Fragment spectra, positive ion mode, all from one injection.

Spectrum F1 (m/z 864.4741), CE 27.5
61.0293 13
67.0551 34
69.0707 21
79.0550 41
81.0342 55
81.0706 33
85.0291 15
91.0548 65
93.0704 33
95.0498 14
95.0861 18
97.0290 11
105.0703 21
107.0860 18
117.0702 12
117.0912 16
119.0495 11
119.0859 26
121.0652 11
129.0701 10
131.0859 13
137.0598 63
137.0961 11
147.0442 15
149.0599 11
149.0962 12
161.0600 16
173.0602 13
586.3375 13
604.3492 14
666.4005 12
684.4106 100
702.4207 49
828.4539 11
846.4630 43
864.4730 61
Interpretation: Tentative composition C45H70NO15+.
Fragment ions: 864.4730 precursor | 846.4630 C45H68NO14+ | 828.4539 C45H66NO13+ | 702.4207 C36H62O13+• | 684.4106 C39H58NO9+ | 666.4005 C39H56NO8+ | 604.3492 C33H50NO9+ | 586.3375 C33H48NO8+ | 173.0602 C11H9O2+ | 161.0600 C10H9O2+ | 149.0962 C10H13O+ | 149.0599 C9H9O2+ | 147.0442 C9H7O2+ | 137.0961 C9H13O+ | 137.0598 C8H9O2+ | 131.0859 C10H11+ | 129.0701 C10H9+ | 121.0652 C8H9O+ | 119.0859 C9H11+ | 119.0495 C8H7O+ | 117.0912 C6H13O2+ | 117.0702 C9H9+ | 107.0860 C8H11+ | 105.0703 C8H9+ | 97.0290 C5H5O2+ | 95.0861 C7H11+ | 95.0498 C6H7O+ | 93.0704 C7H9+ | 91.0548 C7H7+ | 85.0291 C4H5O2+ | 81.0706 C6H9+ | 81.0342 C5H5O+ | 79.0550 C6H7+ | 69.0707 C5H9+ | 67.0551 C5H7+ | 61.0293 C2H5O2+

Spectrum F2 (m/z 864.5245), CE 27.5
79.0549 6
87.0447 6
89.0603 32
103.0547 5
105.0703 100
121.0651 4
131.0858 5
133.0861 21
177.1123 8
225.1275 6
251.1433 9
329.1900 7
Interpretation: Low-mass fragments fit 133.0861 C6H13O3+, 131.0858 C10H11+, 105.0703 C8H9+, 103.0547 C8H7+, 89.0603 C4H9O2+, 87.0447 C4H7O2+, 79.0549 C6H7+. Commonly read as 133.0861 (polyethylene glycol unit), 89.0603 (polyethylene glycol unit), though other structures fit. No formula scored well. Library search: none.

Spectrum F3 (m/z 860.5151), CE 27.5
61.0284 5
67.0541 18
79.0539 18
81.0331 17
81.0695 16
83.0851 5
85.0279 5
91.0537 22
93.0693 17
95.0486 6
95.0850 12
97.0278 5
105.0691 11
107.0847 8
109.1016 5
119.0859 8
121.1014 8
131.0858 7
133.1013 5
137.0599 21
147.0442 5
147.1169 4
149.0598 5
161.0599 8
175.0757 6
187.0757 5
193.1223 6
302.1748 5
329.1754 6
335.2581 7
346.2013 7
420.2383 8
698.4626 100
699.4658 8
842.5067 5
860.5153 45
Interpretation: Neutral losses: C6H10O5 to 698.4626. Low-mass fragments fit 133.1013 C10H13+, 131.0858 C10H11+, 121.1014 C9H13+, 119.0859 C9H11+, 109.1016 C8H13+, 67.0541 C5H7+, 61.0284 C2H5O2+. No formula scored well. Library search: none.

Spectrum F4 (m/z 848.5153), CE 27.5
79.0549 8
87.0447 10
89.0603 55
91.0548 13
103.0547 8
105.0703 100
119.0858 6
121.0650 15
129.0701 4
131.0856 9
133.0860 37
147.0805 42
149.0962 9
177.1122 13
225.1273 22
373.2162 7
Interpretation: C46H74NO13+; most likely C46H70O13 as [M+NH4]+. No structure assigned.
Fragment ions: 373.2162 C26H29O2+ | 225.1273 C16H17O+ | 149.0962 C10H13O+ | 147.0805 C10H11O+ | 131.0856 C10H11+ | 129.0701 C10H9+ | 121.0650 C8H9O+ | 119.0858 C9H11+ | 105.0703 C8H9+ | 103.0547 C8H7+ | 91.0548 C7H7+ | 87.0447 C4H7O2+ | 79.0549 C6H7+
Ranked candidates for C46H70O13 [M+NH4]+: CC(OCCOCCOCCOCCOCCOCCOCCOCCOCCOCCOCCOCCOc1ccc(C(C)c2ccccc2)cc1)c1ccccc1 (in silico) (0.11) | none of these (0.89)

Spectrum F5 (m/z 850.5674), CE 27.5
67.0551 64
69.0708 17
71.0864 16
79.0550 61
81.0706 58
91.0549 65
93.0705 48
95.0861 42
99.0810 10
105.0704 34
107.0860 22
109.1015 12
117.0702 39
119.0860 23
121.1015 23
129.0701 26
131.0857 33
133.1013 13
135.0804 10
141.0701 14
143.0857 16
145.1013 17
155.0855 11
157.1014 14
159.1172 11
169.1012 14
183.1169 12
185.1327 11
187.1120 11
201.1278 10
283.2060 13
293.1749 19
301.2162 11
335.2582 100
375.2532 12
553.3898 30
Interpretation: Low-mass fragments fit 169.1012 C13H13+, 159.1172 C12H15+, 157.1014 C12H13+, 155.0855 C12H11+, 145.1013 C11H13+, 143.0857 C11H11+, 141.0701 C11H9+, 135.0804 C9H11O+, 133.1013 C10H13+, 131.0857 C10H11+, 129.0701 C10H9+, 121.1015 C9H13+, 119.0860 C9H11+, 117.0702 C9H9+, 109.1015 C8H13+, 107.0860 C8H11+, 105.0704 C8H9+, 99.0810 C6H11O+, 95.0861 C7H11+, 93.0705 C7H9+, 91.0549 C7H7+. Commonly read as 91.0549 (benzyl or tropylium), though other structures fit. No formula scored well. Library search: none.

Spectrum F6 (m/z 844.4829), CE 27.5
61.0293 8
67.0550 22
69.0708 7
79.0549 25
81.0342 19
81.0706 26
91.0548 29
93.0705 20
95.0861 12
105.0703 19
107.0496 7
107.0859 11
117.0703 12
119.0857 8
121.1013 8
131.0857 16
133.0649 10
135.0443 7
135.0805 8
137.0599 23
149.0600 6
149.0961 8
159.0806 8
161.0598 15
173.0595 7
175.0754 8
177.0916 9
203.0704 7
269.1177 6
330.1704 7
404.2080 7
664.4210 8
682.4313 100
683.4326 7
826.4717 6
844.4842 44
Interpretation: Neutral losses: C6H10O5 to 682.4313. Low-mass fragments fit 159.0806 C11H11O+, 149.0961 C10H13O+, 135.0805 C9H11O+, 131.0857 C10H11+, 121.1013 C9H13+, 119.0857 C9H11+, 117.0703 C9H9+, 107.0859 C8H11+, 107.0496 C7H7O+, 105.0703 C8H9+, 95.0861 C7H11+, 93.0705 C7H9+, 91.0548 C7H7+, 81.0342 C5H5O+. Commonly read as 91.0548 (benzyl or tropylium), though other structures fit. No formula scored well. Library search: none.

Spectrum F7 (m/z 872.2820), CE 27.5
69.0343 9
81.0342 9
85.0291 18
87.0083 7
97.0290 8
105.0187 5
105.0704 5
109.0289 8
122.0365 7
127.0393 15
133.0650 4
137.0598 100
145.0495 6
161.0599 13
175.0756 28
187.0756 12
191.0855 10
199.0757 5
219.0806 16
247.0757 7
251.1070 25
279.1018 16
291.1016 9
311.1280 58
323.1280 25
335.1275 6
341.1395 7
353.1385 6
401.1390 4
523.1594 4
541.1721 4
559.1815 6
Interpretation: C38H50NO22+; most likely C38H46O22 as [M+NH4]+. No structure assigned.
Fragment ions: 559.1815 C28H31O12+ | 541.1721 C28H29O11+ | 401.1390 C25H21O5+ | 353.1385 C21H21O5+ | 341.1395 C20H21O5+ | 323.1280 C20H19O4+ | 311.1280 C19H19O4+ | 291.1016 C19H15O3+ | 279.1018 C18H15O3+ | 251.1070 C17H15O2+ | 247.0757 C17H11O2+ | 219.0806 C16H11O+ | 199.0757 C13H11O2+ | 191.0855 C15H11+ | 187.0756 C12H11O2+ | 175.0756 C11H11O2+ | 161.0599 C10H9O2+ | 145.0495 C6H9O4+ | 137.0598 C8H9O2+ | 133.0650 C9H9O+ | 127.0393 C6H7O3+ | 109.0289 C6H5O2+ | 105.0704 C8H9+ | 105.0187 C3H5O4+ | 97.0290 C5H5O2+ | 87.0083 C3H3O3+ | 85.0291 C4H5O2+ | 81.0342 C5H5O+ | 69.0343 C4H5O+

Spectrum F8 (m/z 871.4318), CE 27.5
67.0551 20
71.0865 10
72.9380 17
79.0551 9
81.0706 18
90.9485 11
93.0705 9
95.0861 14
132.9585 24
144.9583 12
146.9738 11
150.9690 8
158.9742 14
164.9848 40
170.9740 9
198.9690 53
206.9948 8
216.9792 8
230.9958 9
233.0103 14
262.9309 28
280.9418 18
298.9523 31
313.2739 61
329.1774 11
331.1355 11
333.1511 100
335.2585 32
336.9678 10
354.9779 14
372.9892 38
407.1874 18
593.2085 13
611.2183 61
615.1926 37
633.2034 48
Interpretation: Low-mass fragments fit 95.0861 C7H11+, 93.0705 C7H9+. No formula scored well. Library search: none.

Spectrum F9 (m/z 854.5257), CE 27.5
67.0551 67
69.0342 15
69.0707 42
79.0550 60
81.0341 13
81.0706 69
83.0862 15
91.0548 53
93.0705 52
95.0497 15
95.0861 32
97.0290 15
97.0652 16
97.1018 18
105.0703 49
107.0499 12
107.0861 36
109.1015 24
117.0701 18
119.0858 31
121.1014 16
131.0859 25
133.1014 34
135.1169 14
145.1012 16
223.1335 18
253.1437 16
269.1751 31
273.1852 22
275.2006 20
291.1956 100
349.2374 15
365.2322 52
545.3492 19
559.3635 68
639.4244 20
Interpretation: Low-mass fragments fit 145.1012 C11H13+, 135.1169 C10H15+, 133.1014 C10H13+, 131.0859 C10H11+, 121.1014 C9H13+, 119.0858 C9H11+, 117.0701 C9H9+, 109.1015 C8H13+, 107.0861 C8H11+, 107.0499 C7H7O+, 105.0703 C8H9+, 97.1018 C7H13+, 97.0652 C6H9O+, 97.0290 C5H5O2+, 95.0861 C7H11+, 95.0497 C6H7O+, 93.0705 C7H9+, 91.0548 C7H7+, 83.0862 C6H11+, 81.0341 C5H5O+. Commonly read as 91.0548 (benzyl or tropylium), though other structures fit. No formula scored well. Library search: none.

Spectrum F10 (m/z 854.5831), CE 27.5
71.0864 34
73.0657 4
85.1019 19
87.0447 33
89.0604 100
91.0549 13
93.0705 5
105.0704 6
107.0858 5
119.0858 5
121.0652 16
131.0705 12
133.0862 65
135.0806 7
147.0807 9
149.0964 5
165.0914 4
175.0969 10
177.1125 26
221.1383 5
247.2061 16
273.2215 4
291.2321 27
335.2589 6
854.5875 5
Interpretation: [M+NH4]+ of C43H80O15; a weak lead is CCCCCCCCCc1ccc(OCCOCCOCCOCCOCCOCCOCCOCCOCCOCCOCCOCCOCCOCCO)cc1 or something close to it.
Fragment ions: 854.5875 precursor | 335.2589 C21H35O3+ | 291.2321 C19H31O2+ | 273.2215 C19H29O+ | 247.2061 C17H27O+ | 221.1383 C10H21O5+ | 177.1125 C8H17O4+ | 175.0969 C8H15O4+ | 165.0914 C10H13O2+ | 149.0964 C10H13O+ | 147.0807 C10H11O+ | 135.0806 C9H11O+ | 133.0862 C6H13O3+ | 131.0705 C6H11O3+ | 121.0652 C8H9O+ | 119.0858 C9H11+ | 107.0858 C8H11+ | 105.0704 C8H9+ | 93.0705 C7H9+ | 91.0549 C7H7+ | 89.0604 C4H9O2+ | 87.0447 C4H7O2+ | 85.1019 C6H13+ | 73.0657 C4H9O+ | 71.0864 C5H11+
Ranked candidates for C43H80O15 [M+NH4]+: CCCCCCCCCc1ccc(OCCOCCOCCOCCOCCOCCOCCOCCOCCOCCOCCOCCOCCOCCO)cc1 (0.33) | CCC(C)CCC(CC)c1ccc(OCCOCCOCCOCCOCCOCCOCCOCCOCCOCCOCCOCCOCCOCCO)cc1 (0.06) | CCCCCCC(C)(C)c1ccc(OCCOCCOCCOCCOCCOCCOCCOCCOCCOCCOCCOCCOCCOCCO)cc1 (0.04) | none of these (0.57)

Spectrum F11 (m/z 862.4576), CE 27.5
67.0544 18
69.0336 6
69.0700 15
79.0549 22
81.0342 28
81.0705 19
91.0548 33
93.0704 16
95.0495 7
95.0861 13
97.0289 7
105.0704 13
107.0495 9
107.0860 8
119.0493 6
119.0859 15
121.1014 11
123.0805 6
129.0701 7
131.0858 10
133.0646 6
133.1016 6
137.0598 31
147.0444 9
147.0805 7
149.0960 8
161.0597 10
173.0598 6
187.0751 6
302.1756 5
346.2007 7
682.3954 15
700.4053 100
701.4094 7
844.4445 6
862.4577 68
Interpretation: Neutral losses: C6H10O5 to 700.4053, C6H12O6 to 682.3954. Low-mass fragments fit 149.0960 C10H13O+, 147.0805 C10H11O+, 133.1016 C10H13+, 131.0858 C10H11+, 129.0701 C10H9+, 123.0805 C8H11O+, 121.1014 C9H13+, 119.0859 C9H11+, 107.0860 C8H11+, 107.0495 C7H7O+, 105.0704 C8H9+, 97.0289 C5H5O2+, 95.0861 C7H11+, 95.0495 C6H7O+, 93.0704 C7H9+, 91.0548 C7H7+, 81.0705 C6H9+, 81.0342 C5H5O+, 69.0700 C5H9+, 69.0336 C4H5O+, 67.0544 C5H7+. Commonly read as 91.0548 (benzyl or tropylium), though other structures fit. No formula scored well. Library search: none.

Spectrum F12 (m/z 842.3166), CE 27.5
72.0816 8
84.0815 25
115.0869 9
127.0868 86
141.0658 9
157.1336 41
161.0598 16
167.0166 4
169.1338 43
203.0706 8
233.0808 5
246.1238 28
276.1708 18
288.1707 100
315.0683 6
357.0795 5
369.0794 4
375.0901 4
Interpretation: Low-mass fragments fit 169.1338 C9H17N2O+, 157.1336 C8H17N2O+, 141.0658 C6H9N2O2+, 127.0868 C6H11N2O+, 115.0869 C5H11N2O+, 84.0815 C5H10N+. Commonly read as 84.0815 (lysine or pipecolate immonium), though other structures fit. No formula scored well. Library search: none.

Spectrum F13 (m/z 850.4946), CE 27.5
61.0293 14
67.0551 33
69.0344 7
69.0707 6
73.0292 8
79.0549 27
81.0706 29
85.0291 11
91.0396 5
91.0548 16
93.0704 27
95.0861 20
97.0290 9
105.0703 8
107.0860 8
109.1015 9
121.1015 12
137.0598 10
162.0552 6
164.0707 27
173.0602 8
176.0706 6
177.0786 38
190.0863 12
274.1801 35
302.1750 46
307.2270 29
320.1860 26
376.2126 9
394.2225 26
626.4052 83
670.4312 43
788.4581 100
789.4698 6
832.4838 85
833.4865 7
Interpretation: Tentative composition C45H72NO14+.
Fragment ions: 832.4838 C45H70NO13+ | 788.4581 C43H66NO12+ | 670.4312 C39H60NO8+ | 626.4052 C37H56NO7+ | 394.2225 C21H32NO6+ | 376.2126 C21H30NO5+ | 320.1860 C18H26NO4+ | 307.2270 C19H31O3+ | 302.1750 C18H24NO3+ | 274.1801 C17H24NO2+ | 190.0863 C11H12NO2+ | 177.0786 C10H11NO2+• | 176.0706 C10H10NO2+ | 173.0602 C11H9O2+ | 164.0707 C9H10NO2+ | 162.0552 C9H8NO2+ | 137.0598 C8H9O2+ | 121.1015 C9H13+ | 109.1015 C8H13+ | 107.0860 C8H11+ | 105.0703 C8H9+ | 97.0290 C5H5O2+ | 95.0861 C7H11+ | 93.0704 C7H9+ | 91.0548 C7H7+ | 91.0396 C3H7O3+ | 85.0291 C4H5O2+ | 81.0706 C6H9+ | 79.0549 C6H7+ | 73.0292 C3H5O2+ | 69.0707 C5H9+ | 69.0344 C4H5O+ | 67.0551 C5H7+ | 61.0293 C2H5O2+

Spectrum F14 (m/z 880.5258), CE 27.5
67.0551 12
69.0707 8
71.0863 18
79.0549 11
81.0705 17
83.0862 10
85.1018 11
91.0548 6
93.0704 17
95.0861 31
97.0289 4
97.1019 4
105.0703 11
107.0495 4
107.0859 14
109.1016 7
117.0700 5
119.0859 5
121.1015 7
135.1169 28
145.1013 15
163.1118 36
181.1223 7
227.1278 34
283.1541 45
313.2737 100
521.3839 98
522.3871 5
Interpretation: C43H78NO17+; most likely C43H74O17 as [M+NH4]+. No structure assigned.
Fragment ions: 521.3839 C31H53O6+ | 313.2737 C19H37O3+ | 283.1541 C15H23O5+ | 227.1278 C12H19O4+ | 181.1223 C11H17O2+ | 163.1118 C11H15O+ | 145.1013 C11H13+ | 135.1169 C10H15+ | 121.1015 C9H13+ | 119.0859 C9H11+ | 117.0700 C9H9+ | 109.1016 C8H13+ | 107.0859 C8H11+ | 107.0495 C7H7O+ | 105.0703 C8H9+ | 97.1019 C7H13+ | 97.0289 C5H5O2+ | 95.0861 C7H11+ | 93.0704 C7H9+ | 91.0548 C7H7+ | 85.1018 C6H13+ | 83.0862 C6H11+ | 81.0705 C6H9+ | 79.0549 C6H7+ | 71.0863 C5H11+ | 69.0707 C5H9+ | 67.0551 C5H7+

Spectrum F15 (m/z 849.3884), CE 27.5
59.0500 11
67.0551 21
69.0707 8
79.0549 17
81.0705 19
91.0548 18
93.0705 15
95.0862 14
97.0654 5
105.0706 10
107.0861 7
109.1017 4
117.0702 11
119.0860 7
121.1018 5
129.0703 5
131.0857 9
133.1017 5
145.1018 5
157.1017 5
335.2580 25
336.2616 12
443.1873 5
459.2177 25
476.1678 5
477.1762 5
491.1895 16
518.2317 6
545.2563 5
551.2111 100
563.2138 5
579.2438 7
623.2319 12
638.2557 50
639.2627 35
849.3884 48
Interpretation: Low-mass fragments fit 131.0857 C10H11+, 129.0703 C10H9+, 119.0860 C9H11+, 117.0702 C9H9+, 107.0861 C8H11+, 105.0706 C8H9+, 95.0862 C7H11+, 93.0705 C7H9+, 91.0548 C7H7+, 81.0705 C6H9+. Commonly read as 91.0548 (benzyl or tropylium), though other structures fit. No formula scored well. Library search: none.

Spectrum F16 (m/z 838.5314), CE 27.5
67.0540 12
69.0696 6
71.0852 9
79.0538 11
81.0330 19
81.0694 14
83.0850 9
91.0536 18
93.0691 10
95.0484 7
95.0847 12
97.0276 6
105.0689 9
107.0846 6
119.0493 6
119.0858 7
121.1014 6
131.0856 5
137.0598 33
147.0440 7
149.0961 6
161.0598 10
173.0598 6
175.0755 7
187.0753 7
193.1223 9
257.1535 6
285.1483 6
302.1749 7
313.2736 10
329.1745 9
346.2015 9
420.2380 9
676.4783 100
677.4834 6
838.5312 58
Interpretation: Tentative composition C45H76NO13+.
Fragment ions: 838.5312 precursor | 676.4783 C39H66NO8+ | 420.2380 C23H34NO6+ | 346.2015 C20H28NO4+ | 313.2736 C19H37O3+ | 302.1749 C18H24NO3+ | 285.1483 C18H21O3+ | 257.1535 C17H21O2+ | 193.1223 C12H17O2+ | 187.0753 C12H11O2+ | 175.0755 C11H11O2+ | 173.0598 C11H9O2+ | 161.0598 C10H9O2+ | 149.0961 C10H13O+ | 147.0440 C9H7O2+ | 137.0598 C8H9O2+ | 131.0856 C10H11+ | 121.1014 C9H13+ | 119.0858 C9H11+ | 119.0493 C8H7O+ | 95.0484 C6H7O+ | 93.0691 C7H9+ | 91.0536 C7H7+ | 83.0850 C6H11+ | 81.0694 C6H9+ | 81.0330 C5H5O+ | 79.0538 C6H7+ | 71.0852 C5H11+ | 69.0696 C5H9+ | 67.0540 C5H7+

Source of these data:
Organism listed for the study: Adiantum capillus-veneris
MS platform: Q Exactive
Study: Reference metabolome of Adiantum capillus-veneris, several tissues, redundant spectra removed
